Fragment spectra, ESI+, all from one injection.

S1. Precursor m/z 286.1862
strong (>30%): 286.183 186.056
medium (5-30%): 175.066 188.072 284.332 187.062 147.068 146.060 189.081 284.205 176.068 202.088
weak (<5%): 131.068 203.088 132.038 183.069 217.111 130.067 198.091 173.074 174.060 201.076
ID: Probably not a sample metabolite as such: calcium adduct ion, CaC17H28N+. Eluted at 324 s.

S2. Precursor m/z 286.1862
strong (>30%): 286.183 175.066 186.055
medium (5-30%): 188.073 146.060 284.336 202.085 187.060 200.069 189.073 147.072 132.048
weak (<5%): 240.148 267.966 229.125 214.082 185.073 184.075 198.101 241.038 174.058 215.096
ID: Probably not a sample metabolite as such: calcium adduct ion, CaC15H29NNa+. Eluted at 332 s.

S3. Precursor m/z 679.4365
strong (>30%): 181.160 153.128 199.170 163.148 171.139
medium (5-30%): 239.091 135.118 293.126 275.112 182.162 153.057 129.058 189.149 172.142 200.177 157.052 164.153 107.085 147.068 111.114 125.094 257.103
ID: [M+H]+ of C34H62O13; a weak lead is CCCCCCCCCC(CC(=O)O)OC(=O)CC(CCCCCCC)OC1OC(C)C(O)C(O)C1OC1OC(C)C(O)C(O)C1O or something close to it. Likely class: Fatty Acyls. Eluted at 324 s.
Candidates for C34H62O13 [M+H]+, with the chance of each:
  CCCCCCCCCC(CC(=O)O)OC(=O)CC(CCCCCCC)OC1OC(C)C(O)C(O)C1OC1OC(C)C(O)C(O)C1O 16%
  CCCCCCCCCC(CC(=O)OC(CCCCCCC)CC(=O)O)OC1OC(C)C(O)C(O)C1OC1OC(C)C(O)C(O)C1O 14%
  CCCCCCCCCC(CC(=O)O)OC(=O)CC(CCCCCCC)OC1OC(C)C(O)C(OC2OC(C)C(O)C(O)C2O)C1O 4%
  not listed 66%

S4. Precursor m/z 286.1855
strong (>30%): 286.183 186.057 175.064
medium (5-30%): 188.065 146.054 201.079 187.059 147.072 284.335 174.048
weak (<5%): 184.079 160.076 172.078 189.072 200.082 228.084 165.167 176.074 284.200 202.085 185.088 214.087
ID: Probably not a sample metabolite as such: calcium adduct ion, CaC15H29NNa+. Eluted at 336 s.

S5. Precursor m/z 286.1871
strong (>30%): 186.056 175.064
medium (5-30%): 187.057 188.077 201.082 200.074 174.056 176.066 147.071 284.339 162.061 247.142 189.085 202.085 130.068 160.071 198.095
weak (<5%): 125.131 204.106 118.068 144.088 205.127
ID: Probably not a sample metabolite as such: calcium adduct ion, CaC17H28N+. Eluted at 316 s.

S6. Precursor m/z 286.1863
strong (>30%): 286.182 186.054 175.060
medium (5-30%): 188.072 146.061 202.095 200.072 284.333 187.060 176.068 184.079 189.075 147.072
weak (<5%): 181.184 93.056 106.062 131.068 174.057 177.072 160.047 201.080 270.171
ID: Probably not a sample metabolite as such: calcium adduct ion, CaC15H29NNa+. Eluted at 326 s.

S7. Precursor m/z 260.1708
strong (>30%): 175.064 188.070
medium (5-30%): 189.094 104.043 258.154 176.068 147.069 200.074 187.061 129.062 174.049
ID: Probably not a sample metabolite as such: calcium adduct ion, CaC15H26N+. A better scan would help confirm this. Eluted at 314 s.

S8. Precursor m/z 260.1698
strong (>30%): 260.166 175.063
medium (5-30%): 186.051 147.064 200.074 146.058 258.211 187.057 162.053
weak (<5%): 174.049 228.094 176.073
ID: Probably not a sample metabolite as such: calcium adduct ion, CaC15H26N+. Eluted at 322 s.

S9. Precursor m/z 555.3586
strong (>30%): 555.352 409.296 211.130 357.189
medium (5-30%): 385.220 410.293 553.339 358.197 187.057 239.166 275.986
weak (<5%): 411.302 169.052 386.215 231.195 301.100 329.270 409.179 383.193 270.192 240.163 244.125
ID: Precursor loses C6H10O4 to 409.296. [M+Na]+ of C28H52O9; a weak lead is CCCCCCCCCC(CC(=O)O)OC(=O)CC(CCCCCCC)OC1OC(C)C(O)C(O)C1O or something close to it. Likely class: Fatty Acyls. Eluted at 340 s.
Candidates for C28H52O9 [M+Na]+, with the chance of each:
  CCCCCCCCCC(CC(=O)O)OC(=O)CC(CCCCCCC)OC1OC(C)C(O)C(O)C1O 41%
  CCCCCCCCCC(CC(=O)OC(CCCCCCC)CC(=O)O)OC1OC(C)C(O)C(O)C1O 14%
  not listed 45%

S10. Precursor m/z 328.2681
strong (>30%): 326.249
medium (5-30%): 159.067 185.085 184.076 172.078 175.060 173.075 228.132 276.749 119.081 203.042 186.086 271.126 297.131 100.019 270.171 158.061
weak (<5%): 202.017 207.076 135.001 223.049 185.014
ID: Assigned ions: 172.078 C11H10NO+, 158.061 C10H8NO+. The ion is C22H34NO+. Eluted at 337 s.

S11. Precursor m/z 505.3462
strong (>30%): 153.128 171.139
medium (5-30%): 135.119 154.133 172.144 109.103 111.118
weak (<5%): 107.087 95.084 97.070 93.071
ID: Likely Rha-C10-C10, CCCCCCCC(CC(=O)O)OC(=O)CC(CCCCCCC)OC1OC(C)C(O)C(O)C1O or a close isomer (C26H48O9, [M+H]+). Likely class: Fatty Acyls. Eluted at 316 s.
Candidates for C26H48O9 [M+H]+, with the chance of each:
  Rha-C10-C10, CCCCCCCC(CC(=O)O)OC(=O)CC(CCCCCCC)OC1OC(C)C(O)C(O)C1O 80%
  not listed 20%

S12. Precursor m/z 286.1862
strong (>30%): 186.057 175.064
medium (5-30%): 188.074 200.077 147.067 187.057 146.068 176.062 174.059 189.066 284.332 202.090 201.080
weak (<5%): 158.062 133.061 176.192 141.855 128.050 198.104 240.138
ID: Probably not a sample metabolite as such: calcium adduct ion, CaC17H28N+. Eluted at 322 s.

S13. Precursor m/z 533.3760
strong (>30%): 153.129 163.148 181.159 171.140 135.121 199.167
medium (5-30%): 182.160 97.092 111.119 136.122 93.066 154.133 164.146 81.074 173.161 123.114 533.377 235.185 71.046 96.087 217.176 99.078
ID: [M+H]+ of C28H52O9; a weak lead is CCCCCCCCCC(CC(=O)OC(CCCCCCC)CC(=O)O)OC1OC(C)C(O)C(O)C1O or something close to it. Likely class: Fatty Acyls. Eluted at 341 s.
Candidates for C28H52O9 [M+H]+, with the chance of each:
  CCCCCCCCCC(CC(=O)OC(CCCCCCC)CC(=O)O)OC1OC(C)C(O)C(O)C1O 26%
  CCCCCCCCCC(CC(=O)O)OC(=O)CC(CCCCCCC)OC1OC(C)C(O)C(O)C1O 18%
  not listed 56%

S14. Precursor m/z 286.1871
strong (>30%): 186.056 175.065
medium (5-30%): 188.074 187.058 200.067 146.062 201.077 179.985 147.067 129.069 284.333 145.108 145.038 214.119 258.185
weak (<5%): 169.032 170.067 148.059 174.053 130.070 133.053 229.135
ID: Probably not a sample metabolite as such: calcium adduct ion, CaC17H28N+. A better scan would help confirm this. Eluted at 314 s.

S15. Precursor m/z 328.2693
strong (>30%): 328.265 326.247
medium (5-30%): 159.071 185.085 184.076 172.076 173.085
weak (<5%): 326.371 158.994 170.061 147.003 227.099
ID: Tentative composition C22H34NO+. Eluted at 334 s.

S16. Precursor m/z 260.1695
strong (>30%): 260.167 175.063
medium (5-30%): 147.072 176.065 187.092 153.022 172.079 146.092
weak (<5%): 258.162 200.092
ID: Probably not a sample metabolite as such: calcium adduct ion, CaC15H26N+. A better scan would help confirm this. Eluted at 333 s.

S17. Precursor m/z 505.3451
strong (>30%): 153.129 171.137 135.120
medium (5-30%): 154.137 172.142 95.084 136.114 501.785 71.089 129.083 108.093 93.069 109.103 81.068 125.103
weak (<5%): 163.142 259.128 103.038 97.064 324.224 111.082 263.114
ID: Fragments: 171.137 C10H19O2+, 153.129 C10H17O+. Likely Rha-C10-C10, CCCCCCCC(CC(=O)O)OC(=O)CC(CCCCCCC)OC1OC(C)C(O)C(O)C1O or a close isomer (C26H48O9, [M+H]+). Likely class: Fatty Acyls. Eluted at 320 s.
Candidates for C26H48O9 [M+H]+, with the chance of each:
  Rha-C10-C10, CCCCCCCC(CC(=O)O)OC(=O)CC(CCCCCCC)OC1OC(C)C(O)C(O)C1O 77%
  not listed 23%

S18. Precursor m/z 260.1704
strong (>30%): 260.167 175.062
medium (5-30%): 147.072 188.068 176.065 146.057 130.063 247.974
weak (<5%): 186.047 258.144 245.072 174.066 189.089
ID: Probably not a sample metabolite as such: calcium adduct ion, CaC15H26N+. A better scan would help confirm this. Eluted at 312 s.

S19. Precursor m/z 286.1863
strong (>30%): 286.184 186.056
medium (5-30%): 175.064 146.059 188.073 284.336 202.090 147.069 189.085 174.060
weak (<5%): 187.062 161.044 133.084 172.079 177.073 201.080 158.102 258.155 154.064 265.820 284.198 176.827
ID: Probably not a sample metabolite as such: calcium adduct ion, CaC17H28N+. Eluted at 334 s.

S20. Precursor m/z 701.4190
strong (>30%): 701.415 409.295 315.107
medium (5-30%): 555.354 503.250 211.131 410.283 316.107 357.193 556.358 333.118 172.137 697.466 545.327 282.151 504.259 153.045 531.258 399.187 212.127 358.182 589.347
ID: Precursor loses C6H10O4 to 555.354. Peaks explained: 399.187 C16H31O11+, 357.193 C18H29O7+. C34H62NaO13+; most likely C34H62O13 as [M+Na]+. No structure assigned. Likely class: Fatty Acyls. Eluted at 321 s.
Candidates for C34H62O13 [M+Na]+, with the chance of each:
  CCCCCCCCCC(CC(=O)O)OC(=O)CC(CCCCCCC)OC1OC(C)C(O)C(O)C1OC1OC(C)C(O)C(O)C1O 30%
  not listed 70%

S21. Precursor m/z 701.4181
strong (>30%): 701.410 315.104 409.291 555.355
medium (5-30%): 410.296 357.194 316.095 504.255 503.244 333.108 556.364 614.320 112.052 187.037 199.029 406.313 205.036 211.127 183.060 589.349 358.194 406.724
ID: Precursor loses C6H10O4 to 555.355. C34H62NaO13+; most likely C34H62O13 as [M+Na]+. No structure assigned. Likely class: Fatty Acyls. A better scan would help confirm this. Eluted at 322 s.
Candidates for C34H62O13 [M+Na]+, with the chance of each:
  CCCCCCCCCC(CC(=O)O)OC(=O)CC(CCCCCCC)OC1OC(C)C(O)C(O)C1OC1OC(C)C(O)C(O)C1O 30%
  not listed 70%

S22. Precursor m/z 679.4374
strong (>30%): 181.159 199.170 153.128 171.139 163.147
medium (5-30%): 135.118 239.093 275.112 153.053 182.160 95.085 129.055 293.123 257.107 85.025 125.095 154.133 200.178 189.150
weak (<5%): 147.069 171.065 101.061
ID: Peaks explained: 199.170 C12H23O2+, 181.159 C12H21O+, 171.139 C10H19O2+, 153.128 C10H17O+. [M+H]+ of C34H62O13; a weak lead is CCCCCCCCCC(CC(=O)O)OC(=O)CC(CCCCCCC)OC1OC(C)C(O)C(O)C1OC1OC(C)C(O)C(O)C1O or something close to it. Likely class: Fatty Acyls. Eluted at 326 s.
Candidates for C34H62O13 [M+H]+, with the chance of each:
  CCCCCCCCCC(CC(=O)O)OC(=O)CC(CCCCCCC)OC1OC(C)C(O)C(O)C1OC1OC(C)C(O)C(O)C1O 16%
  CCCCCCCCCC(CC(=O)OC(CCCCCCC)CC(=O)O)OC1OC(C)C(O)C(O)C1OC1OC(C)C(O)C(O)C1O 14%
  CCCCCCCCCC(CC(=O)O)OC(=O)CC(CCCCCCC)OC1OC(C)C(O)C(OC2OC(C)C(O)C(O)C2O)C1O 4%
  not listed 66%

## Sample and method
Sample origin: Pseudomonas aeruginosa
Mass spectrometer: microTOF LC
Genotype: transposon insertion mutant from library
Strain: PA14
Extract: ethyl acetate/methanol
Title: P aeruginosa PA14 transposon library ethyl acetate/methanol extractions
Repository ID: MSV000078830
